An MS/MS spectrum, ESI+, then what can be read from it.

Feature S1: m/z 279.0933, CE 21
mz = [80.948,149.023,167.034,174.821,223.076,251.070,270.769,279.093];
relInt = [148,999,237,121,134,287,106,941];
Ion formula probably C18H16OP+. This scan alone may not settle the call. Much of the strong signal is not assigned to this ion. The spectrum may be mixed. Retention time: 24.2 min.

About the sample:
Organism: Homo sapiens; human cytomegalovirus
Acquired on: Thermo Orbitrap Exploris 240
Treatment: HCMV infection with vehicle (water)
Method: positive mode, reversed phase C18
Time: 72 hours post infection
Material: cultured primary fibroblast cells
Strain: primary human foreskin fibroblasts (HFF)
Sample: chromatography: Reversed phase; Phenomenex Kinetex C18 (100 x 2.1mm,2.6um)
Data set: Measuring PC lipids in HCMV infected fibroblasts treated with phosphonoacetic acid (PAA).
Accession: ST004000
